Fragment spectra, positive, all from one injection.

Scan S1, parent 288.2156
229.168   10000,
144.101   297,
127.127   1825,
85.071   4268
Composition C15H30NO4+; not identified further. This scan alone may not settle the call. Estimated probability 0.91. RT = 10.5 min

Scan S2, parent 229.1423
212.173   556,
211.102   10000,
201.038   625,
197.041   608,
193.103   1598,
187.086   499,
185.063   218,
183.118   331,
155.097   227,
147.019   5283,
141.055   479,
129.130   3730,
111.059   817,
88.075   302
Tentative composition C12H21O4+. This scan alone may not settle the call. Some main peaks are unassigned, so the spectrum may be mixed. RT = 10.6 min

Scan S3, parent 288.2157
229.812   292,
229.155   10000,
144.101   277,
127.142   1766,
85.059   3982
Tentative composition C15H30NO4+. This scan alone may not settle the call. Some main peaks are unassigned, so the spectrum may be mixed. RT = 10.5 min

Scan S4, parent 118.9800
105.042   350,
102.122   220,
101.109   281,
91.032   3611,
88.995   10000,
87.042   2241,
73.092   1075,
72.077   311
Likely inorganic or metal-containing ion. This scan alone may not settle the call. Estimated probability 0.78. RT = 10.7 min

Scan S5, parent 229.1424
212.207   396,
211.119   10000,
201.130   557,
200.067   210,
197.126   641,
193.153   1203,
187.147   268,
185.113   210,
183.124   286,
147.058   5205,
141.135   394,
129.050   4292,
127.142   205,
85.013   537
Composition C12H21O4+; not identified further. This scan alone may not settle the call. Some main peaks are unassigned, so the spectrum may be mixed. RT = 10.5 min

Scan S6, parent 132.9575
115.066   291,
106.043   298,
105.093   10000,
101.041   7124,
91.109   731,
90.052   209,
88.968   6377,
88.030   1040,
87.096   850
Likely inorganic or metal-containing ion. This scan alone may not settle the call. Estimated probability 0.73. RT = 10.6 min

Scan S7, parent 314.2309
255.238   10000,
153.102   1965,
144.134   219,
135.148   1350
Tentative composition C17H32NO4+. This scan alone may not settle the call. Some main peaks are unassigned, so the spectrum may be mixed. RT = 10.7 min

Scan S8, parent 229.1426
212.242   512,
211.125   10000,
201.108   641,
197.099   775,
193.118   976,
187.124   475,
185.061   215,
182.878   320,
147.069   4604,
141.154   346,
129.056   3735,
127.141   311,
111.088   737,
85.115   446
Tentative composition C12H21O4+. This scan alone may not settle the call. Some main peaks are unassigned, so the spectrum may be mixed. RT = 10.6 min

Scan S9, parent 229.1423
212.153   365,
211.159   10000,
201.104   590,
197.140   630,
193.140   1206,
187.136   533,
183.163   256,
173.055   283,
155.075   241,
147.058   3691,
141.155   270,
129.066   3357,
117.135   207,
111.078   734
Tentative composition C12H21O4+. This scan alone may not settle the call. Some main peaks are unassigned, so the spectrum may be mixed. RT = 10.7 min

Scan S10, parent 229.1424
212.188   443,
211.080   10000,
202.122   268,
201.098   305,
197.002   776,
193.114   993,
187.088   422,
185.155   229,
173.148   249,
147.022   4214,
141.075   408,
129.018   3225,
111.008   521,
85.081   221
Tentative composition C12H21O4+. This scan alone may not settle the call. Some main peaks are unassigned, so the spectrum may be mixed. RT = 10.6 min

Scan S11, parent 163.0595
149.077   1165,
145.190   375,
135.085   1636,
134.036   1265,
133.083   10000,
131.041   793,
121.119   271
Tentative composition C6H11O5+. This scan alone may not settle the call. Some main peaks are unassigned, so the spectrum may be mixed. RT = 10.6 min

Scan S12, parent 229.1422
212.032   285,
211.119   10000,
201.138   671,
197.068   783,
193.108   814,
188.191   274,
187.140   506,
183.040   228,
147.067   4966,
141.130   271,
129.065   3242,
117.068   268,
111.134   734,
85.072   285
Tentative composition C12H21O4+. This scan alone may not settle the call. Some main peaks are unassigned, so the spectrum may be mixed. RT = 10.6 min

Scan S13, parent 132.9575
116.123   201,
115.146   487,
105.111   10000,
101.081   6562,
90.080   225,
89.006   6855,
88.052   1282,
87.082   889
Likely inorganic or metal-containing ion. This scan alone may not settle the call. Estimated probability 0.69. RT = 10.6 min

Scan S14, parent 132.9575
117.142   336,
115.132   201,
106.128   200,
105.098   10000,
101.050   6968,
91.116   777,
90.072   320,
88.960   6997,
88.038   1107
Likely inorganic or metal-containing ion. This scan alone may not settle the call. Estimated probability 0.72. RT = 10.6 min

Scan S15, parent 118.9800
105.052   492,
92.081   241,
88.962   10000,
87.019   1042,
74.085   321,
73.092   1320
Likely inorganic or metal-containing ion. This scan alone may not settle the call. Estimated probability 0.78. RT = 10.6 min

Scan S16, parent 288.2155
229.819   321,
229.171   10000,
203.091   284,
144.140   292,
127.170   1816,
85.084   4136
Tentative composition C15H30NO4+. This scan alone may not settle the call. Some main peaks are unassigned, so the spectrum may be mixed. RT = 10.6 min

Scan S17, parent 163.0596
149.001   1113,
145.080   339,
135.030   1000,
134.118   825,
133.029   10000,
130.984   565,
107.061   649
Tentative composition C6H11O5+. This scan alone may not settle the call. Some main peaks are unassigned, so the spectrum may be mixed. RT = 10.6 min

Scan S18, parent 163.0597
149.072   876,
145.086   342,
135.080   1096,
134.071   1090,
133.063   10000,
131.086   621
Tentative composition C6H11O5+. This scan alone may not settle the call. Some main peaks are unassigned, so the spectrum may be mixed. RT = 10.6 min

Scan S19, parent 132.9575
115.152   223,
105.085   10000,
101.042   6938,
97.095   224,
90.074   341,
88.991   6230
Likely inorganic or metal-containing ion. This scan alone may not settle the call. Estimated probability 0.72. RT = 10.6 min

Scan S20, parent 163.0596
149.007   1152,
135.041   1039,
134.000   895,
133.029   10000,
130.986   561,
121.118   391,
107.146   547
Tentative composition C6H11O5+. This scan alone may not settle the call. Some main peaks are unassigned, so the spectrum may be mixed. RT = 10.6 min

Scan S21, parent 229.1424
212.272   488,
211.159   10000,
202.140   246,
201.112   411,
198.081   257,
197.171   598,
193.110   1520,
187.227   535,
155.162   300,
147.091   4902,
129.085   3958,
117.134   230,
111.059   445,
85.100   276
Tentative composition C12H21O4+. This scan alone may not settle the call. Some main peaks are unassigned, so the spectrum may be mixed. RT = 10.6 min

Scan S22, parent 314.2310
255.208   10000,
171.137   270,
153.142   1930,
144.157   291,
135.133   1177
Tentative composition C17H32NO4+. This scan alone may not settle the call. Some main peaks are unassigned, so the spectrum may be mixed. RT = 10.7 min

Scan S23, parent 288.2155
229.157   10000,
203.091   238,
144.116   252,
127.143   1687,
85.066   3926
Tentative composition C15H30NO4+. This scan alone may not settle the call. Some main peaks are unassigned, so the spectrum may be mixed. RT = 10.6 min

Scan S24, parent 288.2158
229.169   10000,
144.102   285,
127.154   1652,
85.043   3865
Tentative composition C15H30NO4+. This scan alone may not settle the call. Estimated probability 0.71. RT = 10.6 min

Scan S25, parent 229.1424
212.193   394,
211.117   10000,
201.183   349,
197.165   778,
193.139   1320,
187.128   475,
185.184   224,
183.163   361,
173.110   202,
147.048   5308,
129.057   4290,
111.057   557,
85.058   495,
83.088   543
Tentative composition C12H21O4+. This scan alone may not settle the call. Some main peaks are unassigned, so the spectrum may be mixed. RT = 10.5 min

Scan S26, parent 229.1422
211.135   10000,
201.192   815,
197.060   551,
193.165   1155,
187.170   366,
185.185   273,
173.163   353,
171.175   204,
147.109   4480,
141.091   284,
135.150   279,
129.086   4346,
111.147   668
Tentative composition C12H21O4+. This scan alone may not settle the call. RT = 10.7 min

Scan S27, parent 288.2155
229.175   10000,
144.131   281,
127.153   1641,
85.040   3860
Tentative composition C15H30NO4+. This scan alone may not settle the call. Some main peaks are unassigned, so the spectrum may be mixed. RT = 10.5 min

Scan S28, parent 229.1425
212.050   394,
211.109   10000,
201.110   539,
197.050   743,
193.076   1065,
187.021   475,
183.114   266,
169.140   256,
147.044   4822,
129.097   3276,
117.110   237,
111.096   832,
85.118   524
Tentative composition C12H21O4+. This scan alone may not settle the call. Some main peaks are unassigned, so the spectrum may be mixed. RT = 10.5 min

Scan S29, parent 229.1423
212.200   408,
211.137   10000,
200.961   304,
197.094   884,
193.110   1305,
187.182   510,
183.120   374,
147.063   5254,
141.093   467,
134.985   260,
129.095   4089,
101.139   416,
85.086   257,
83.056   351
Tentative composition C12H21O4+. This scan alone may not settle the call. Some main peaks are unassigned, so the spectrum may be mixed. RT = 10.6 min

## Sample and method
Sample origin: Homo sapiens
MS platform: LTQ Orbitrap Velos (Thermo Scientific)
Preparation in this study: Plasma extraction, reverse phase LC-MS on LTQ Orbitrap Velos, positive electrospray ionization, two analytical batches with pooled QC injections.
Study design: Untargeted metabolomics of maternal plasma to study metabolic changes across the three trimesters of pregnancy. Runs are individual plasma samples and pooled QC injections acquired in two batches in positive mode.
Run details: material: maternal plasma
Study: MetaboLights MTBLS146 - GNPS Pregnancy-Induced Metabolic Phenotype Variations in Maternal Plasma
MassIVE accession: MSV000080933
